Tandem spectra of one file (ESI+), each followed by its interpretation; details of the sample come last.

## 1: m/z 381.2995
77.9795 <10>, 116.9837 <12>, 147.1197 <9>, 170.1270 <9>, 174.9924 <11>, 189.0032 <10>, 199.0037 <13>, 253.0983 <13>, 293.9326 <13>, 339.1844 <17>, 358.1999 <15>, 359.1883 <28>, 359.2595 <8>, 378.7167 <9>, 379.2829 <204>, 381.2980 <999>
Tentative composition C21H42NaO4+. This scan alone may not settle the call. Retention time: 10.5 min.

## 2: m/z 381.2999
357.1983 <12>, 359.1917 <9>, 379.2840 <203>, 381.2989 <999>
Ion formula C21H42NaO4+; adduct and structure open. Another ion of the same compound would help confirm this. Retention time: 10.5 min.

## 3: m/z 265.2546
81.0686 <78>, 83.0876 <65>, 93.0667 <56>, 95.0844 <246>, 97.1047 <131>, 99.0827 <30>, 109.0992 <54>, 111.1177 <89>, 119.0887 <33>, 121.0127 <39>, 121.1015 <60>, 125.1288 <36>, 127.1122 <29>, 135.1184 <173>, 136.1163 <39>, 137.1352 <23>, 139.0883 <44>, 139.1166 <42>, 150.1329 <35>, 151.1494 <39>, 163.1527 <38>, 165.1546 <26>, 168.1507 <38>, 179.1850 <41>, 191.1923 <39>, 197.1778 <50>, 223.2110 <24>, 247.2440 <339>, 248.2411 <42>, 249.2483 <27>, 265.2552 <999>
Ion formula C18H33O+; adduct and structure open. Retention time: 10.5 min.
Assigned peaks: 81.0686 = C6H9+; 83.0876 = C6H11+; 95.0844 = C7H11+; 99.0827 = C6H11O+; 111.1177 = C8H15+; 121.1015 = C9H13+; 127.1122 = C8H15O+; 135.1184 = C10H15+; 151.1494 = C11H19+; 247.2440 = C18H31+ (H2O lost); 265.2552 = precursor

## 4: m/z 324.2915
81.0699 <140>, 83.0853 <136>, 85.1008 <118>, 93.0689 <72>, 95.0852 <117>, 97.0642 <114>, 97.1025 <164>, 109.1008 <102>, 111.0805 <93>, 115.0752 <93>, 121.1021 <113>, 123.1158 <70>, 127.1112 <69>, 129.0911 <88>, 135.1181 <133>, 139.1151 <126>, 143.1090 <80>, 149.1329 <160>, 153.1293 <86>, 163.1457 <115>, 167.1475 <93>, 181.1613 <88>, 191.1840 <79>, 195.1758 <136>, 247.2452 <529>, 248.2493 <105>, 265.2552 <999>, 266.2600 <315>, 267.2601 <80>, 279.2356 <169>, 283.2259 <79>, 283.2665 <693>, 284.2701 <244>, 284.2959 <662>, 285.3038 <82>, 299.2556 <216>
Tentative composition C20H38NO2+. This scan alone may not settle the call. Retention time: 10.5 min.
Assigned peaks: 81.0699 = C6H9+; 83.0853 = C6H11+; 85.1008 = C6H13+; 93.0689 = C7H9+; 95.0852 = C7H11+; 97.0642 = C6H9O+; 97.1025 = C7H13+; 109.1008 = C8H13+; 111.0805 = C7H11O+; 115.0752 = C6H11O2+; 121.1021 = C9H13+; 123.1158 = C9H15+; 127.1112 = C8H15O+; 129.0911 = C7H13O2+; 135.1181 = C10H15+; 143.1090 = C8H15O2+; 149.1329 = C11H17+; 153.1293 = C10H17O+; 181.1613 = C12H21O+; 195.1758 = C13H23O+; 247.2452 = C18H31+ (C2H7NO2 lost); 265.2552 = C18H33O+ (C2H5NO lost); 279.2356 = C18H31O2+ (C2H7N lost); 283.2665 = C18H35O2+ (C2H3N lost)

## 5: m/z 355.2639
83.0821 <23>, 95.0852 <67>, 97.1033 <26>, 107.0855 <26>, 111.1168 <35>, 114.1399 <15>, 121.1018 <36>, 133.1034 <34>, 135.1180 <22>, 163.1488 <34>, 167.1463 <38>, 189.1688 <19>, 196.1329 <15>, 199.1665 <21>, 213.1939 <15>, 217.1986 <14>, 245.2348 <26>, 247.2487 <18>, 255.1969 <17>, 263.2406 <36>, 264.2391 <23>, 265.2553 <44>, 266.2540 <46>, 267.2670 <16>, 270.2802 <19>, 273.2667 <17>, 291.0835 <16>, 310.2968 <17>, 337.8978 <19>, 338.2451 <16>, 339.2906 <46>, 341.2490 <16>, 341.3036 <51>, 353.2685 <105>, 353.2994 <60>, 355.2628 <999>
Ion formula C22H36NaO2+; adduct and structure open. Another ion of the same compound would help confirm this. Retention time: 10.5 min.

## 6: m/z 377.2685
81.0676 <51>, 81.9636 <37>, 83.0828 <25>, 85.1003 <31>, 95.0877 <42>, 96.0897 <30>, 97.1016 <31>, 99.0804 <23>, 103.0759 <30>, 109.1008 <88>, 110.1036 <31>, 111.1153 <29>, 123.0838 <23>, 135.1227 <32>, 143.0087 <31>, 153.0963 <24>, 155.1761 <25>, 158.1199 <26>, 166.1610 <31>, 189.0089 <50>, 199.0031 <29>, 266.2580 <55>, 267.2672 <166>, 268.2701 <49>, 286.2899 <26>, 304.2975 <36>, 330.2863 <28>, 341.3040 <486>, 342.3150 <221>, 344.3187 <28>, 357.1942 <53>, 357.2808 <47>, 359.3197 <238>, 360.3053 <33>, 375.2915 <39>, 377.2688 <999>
Tentative composition C21H38NaO4+. Another ion of the same compound would help confirm this. Retention time: 10.5 min.

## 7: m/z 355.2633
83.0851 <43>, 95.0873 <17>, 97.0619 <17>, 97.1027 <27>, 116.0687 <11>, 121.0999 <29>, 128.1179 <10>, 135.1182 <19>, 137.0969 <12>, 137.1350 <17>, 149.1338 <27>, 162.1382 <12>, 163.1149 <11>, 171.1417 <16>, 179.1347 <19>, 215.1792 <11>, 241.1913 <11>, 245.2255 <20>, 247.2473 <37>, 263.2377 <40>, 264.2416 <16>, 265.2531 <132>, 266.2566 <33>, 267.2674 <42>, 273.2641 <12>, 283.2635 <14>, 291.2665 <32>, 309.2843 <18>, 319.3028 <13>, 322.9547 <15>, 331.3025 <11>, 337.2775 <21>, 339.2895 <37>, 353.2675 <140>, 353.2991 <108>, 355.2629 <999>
Ion formula C22H36NaO2+; adduct and structure open. Another ion of the same compound would help confirm this. Retention time: 10.5 min.

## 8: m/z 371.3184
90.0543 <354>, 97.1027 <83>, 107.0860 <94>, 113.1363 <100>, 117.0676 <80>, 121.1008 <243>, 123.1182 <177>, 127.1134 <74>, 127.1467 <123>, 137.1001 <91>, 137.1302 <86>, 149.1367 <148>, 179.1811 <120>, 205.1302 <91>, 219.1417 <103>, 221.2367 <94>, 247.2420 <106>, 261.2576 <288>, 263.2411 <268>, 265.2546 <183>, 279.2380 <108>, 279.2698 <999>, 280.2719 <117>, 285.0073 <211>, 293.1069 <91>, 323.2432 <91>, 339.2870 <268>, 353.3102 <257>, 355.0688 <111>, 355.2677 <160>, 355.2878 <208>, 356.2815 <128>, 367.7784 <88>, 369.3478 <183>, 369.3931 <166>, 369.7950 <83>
Tentative composition C22H43O4+. Retention time: 10.5 min.

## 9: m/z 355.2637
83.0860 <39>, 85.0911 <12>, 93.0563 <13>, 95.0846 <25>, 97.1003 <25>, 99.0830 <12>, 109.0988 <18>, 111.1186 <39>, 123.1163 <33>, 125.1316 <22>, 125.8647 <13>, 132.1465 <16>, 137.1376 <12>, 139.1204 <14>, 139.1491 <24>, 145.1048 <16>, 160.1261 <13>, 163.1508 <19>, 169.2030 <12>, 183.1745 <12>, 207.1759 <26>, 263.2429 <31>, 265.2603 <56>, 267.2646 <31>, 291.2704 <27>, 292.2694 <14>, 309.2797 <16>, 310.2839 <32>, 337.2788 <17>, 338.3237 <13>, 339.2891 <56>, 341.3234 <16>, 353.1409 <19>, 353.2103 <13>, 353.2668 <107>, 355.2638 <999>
Ion formula C22H36NaO2+; adduct and structure open. Another ion of the same compound would help confirm this. Retention time: 10.6 min.

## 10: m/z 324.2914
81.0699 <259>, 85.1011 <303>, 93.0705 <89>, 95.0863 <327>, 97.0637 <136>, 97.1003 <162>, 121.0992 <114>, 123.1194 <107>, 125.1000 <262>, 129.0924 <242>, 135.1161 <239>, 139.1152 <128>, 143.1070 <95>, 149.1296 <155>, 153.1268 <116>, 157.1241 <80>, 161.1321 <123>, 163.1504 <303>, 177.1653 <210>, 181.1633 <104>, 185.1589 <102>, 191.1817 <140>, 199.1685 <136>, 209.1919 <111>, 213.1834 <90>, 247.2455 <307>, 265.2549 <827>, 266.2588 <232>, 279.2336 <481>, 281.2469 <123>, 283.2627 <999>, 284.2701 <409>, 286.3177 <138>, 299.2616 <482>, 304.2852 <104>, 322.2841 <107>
Tentative composition C20H38NO2+. This scan alone may not settle the call. Retention time: 10.6 min.
Assigned peaks: 81.0699 = C6H9+; 85.1011 = C6H13+; 93.0705 = C7H9+; 95.0863 = C7H11+; 97.0637 = C6H9O+; 97.1003 = C7H13+; 123.1194 = C9H15+; 129.0924 = C7H13O2+; 135.1161 = C10H15+; 143.1070 = C8H15O2+; 153.1268 = C10H17O+; 157.1241 = C9H17O2+; 161.1321 = C12H17+; 163.1504 = C12H19+; 177.1653 = C13H21+; 191.1817 = C14H23+; 199.1685 = C12H23O2+; 209.1919 = C14H25O+; 247.2455 = C18H31+ (C2H7NO2 lost); 265.2549 = C18H33O+ (C2H5NO lost); 279.2336 = C18H31O2+ (C2H7N lost); 281.2469 = C18H33O2+ (C2H5N lost); 283.2627 = C18H35O2+ (C2H3N lost)

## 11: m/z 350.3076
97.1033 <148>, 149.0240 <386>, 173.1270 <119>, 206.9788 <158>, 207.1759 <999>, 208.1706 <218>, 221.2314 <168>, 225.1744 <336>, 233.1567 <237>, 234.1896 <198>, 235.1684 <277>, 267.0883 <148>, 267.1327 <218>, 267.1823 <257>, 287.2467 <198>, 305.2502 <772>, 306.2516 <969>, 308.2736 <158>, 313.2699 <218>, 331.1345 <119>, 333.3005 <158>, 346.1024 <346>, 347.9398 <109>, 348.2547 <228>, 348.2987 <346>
Tentative composition C22H40NO2+. Retention time: 10.6 min.

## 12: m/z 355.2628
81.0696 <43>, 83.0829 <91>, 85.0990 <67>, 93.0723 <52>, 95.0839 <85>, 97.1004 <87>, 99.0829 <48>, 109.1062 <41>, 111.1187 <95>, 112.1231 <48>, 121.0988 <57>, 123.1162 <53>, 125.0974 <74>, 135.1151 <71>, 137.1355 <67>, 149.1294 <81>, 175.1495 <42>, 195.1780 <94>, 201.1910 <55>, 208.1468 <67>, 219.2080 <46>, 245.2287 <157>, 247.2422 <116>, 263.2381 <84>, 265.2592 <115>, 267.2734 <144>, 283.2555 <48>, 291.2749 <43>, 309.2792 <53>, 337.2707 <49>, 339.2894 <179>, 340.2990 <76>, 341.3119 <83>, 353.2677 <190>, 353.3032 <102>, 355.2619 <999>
Ion formula C22H36NaO2+; adduct and structure open. Another ion of the same compound would help confirm this. Retention time: 10.6 min.

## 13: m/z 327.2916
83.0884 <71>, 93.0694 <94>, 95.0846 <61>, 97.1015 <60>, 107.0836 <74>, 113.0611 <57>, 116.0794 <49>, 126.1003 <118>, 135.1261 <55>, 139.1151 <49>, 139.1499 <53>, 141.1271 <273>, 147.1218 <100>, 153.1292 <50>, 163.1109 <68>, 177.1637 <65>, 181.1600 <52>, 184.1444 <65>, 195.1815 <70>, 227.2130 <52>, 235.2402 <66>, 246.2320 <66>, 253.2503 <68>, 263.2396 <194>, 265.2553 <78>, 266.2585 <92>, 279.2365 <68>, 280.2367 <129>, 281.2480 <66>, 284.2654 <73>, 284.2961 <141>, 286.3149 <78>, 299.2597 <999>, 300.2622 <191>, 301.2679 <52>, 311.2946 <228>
Tentative composition C20H39O3+. This scan alone may not settle the call. Retention time: 10.6 min.
Assigned peaks: 93.0694 = C7H9+; 95.0846 = C7H11+; 97.1015 = C7H13+; 113.0611 = C6H9O2+; 139.1499 = C10H19+; 141.1271 = C9H17O+; 153.1292 = C10H17O+; 163.1109 = C11H15O+; 177.1637 = C13H21+; 181.1600 = C12H21O+; 263.2396 = C18H31O+ (C2H8O2 lost); 265.2553 = C18H33O+ (C2H6O2 lost); 279.2365 = C18H31O2+ (C2H8O lost); 281.2480 = C18H33O2+ (C2H6O lost); 299.2597 = C18H35O3+ (C2H4 lost)

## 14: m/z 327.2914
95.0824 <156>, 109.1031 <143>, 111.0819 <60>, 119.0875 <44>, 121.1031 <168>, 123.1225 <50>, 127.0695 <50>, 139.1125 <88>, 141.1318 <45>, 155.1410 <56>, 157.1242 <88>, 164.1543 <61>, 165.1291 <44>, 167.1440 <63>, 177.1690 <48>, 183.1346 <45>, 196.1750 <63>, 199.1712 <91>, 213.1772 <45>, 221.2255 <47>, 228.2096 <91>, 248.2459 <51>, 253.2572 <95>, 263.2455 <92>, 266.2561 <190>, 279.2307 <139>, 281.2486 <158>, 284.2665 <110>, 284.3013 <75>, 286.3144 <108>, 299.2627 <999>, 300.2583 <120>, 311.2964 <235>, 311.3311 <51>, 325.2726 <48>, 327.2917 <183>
Tentative composition C20H39O3+. This scan alone may not settle the call. Retention time: 10.6 min.
Assigned peaks: 109.1031 = C8H13+; 111.0819 = C7H11O+; 119.0875 = C9H11+; 121.1031 = C9H13+; 139.1125 = C9H15O+; 157.1242 = C9H17O2+; 165.1291 = C11H17O+; 167.1440 = C11H19O+; 199.1712 = C12H23O2+; 221.2255 = C16H29+; 279.2307 = C18H31O2+ (C2H8O lost); 281.2486 = C18H33O2+ (C2H6O lost); 299.2627 = C18H35O3+ (C2H4 lost); 327.2917 = precursor
Candidates for C20H38O3 [M+H]+, with the chance of each: 0.04 ethyl 10-oxooctadecanoate, CCCCCCCCC(=O)CCCCCCCCC(=O)OCC; 0.04 ethyl 12-oxooctadecanoate, CCCCCCC(=O)CCCCCCCCCCC(=O)OCC; 0.03 ethyl 8-(3-octyloxiran-2-yl)octanoate, CCCCCCCCC1OC1CCCCCCCC(=O)OCC; 0.03 ethyl 7-oxooctadecanoate, CCCCCCCCCCCC(=O)CCCCCC(=O)OCC; 0.86 not listed

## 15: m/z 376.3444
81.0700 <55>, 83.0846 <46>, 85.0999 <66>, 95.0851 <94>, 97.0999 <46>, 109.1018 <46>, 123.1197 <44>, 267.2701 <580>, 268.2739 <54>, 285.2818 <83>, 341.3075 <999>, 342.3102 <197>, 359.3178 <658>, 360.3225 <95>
Likely the lipid MG 18:0 (C21H42O4, [M+NH4]+). Retention time: 10.6 min.
Assigned peaks: 81.0700 = C6H9+; 83.0846 = C6H11+; 85.0999 = C6H13+; 95.0851 = C7H11+; 97.0999 = C7H13+; 109.1018 = C8H13+; 267.2701 = C18H35O+; 285.2818 = C18H37O2+ (C3H9NO2 lost); 341.3075 = C21H41O3+ (H2O + NH3 lost); 359.3178 = C21H43O4+ (NH3 lost)

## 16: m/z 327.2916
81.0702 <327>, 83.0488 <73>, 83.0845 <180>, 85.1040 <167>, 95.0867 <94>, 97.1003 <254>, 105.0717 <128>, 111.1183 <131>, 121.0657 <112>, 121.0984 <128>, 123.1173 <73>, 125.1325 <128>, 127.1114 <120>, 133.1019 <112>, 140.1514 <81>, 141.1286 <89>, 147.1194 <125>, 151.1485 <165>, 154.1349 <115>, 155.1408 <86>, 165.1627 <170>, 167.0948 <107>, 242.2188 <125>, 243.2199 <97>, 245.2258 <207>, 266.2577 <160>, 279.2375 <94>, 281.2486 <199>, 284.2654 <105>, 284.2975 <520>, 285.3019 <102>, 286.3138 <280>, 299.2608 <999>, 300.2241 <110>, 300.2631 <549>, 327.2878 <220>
Tentative composition C20H39O3+. This scan alone may not settle the call. Retention time: 10.6 min.
Assigned peaks: 81.0702 = C6H9+; 83.0488 = C5H7O+; 83.0845 = C6H11+; 95.0867 = C7H11+; 97.1003 = C7H13+; 105.0717 = C8H9+; 111.1183 = C8H15+; 121.0657 = C8H9O+; 123.1173 = C9H15+; 125.1325 = C9H17+; 127.1114 = C8H15O+; 133.1019 = C10H13+; 141.1286 = C9H17O+; 147.1194 = C11H15+; 151.1485 = C11H19+; 165.1627 = C12H21+; 245.2258 = C18H29+ (C2H10O3 lost); 281.2486 = C18H33O2+ (C2H6O lost); 299.2608 = C18H35O3+ (C2H4 lost); 327.2878 = precursor
Candidates for C20H38O3 [M+H]+, with the chance of each: 0.10 ethyl 3-oxooctadecanoate, CCCCCCCCCCCCCCCC(=O)CC(=O)OCC; 0.06 ethyl 8-(3-octyloxiran-2-yl)octanoate, CCCCCCCCC1OC1CCCCCCCC(=O)OCC; 0.03 ethyl 10-oxooctadecanoate, CCCCCCCCC(=O)CCCCCCCCC(=O)OCC; 0.81 not listed

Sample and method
Source: Mus musculus
Instrument: maXis
Preparation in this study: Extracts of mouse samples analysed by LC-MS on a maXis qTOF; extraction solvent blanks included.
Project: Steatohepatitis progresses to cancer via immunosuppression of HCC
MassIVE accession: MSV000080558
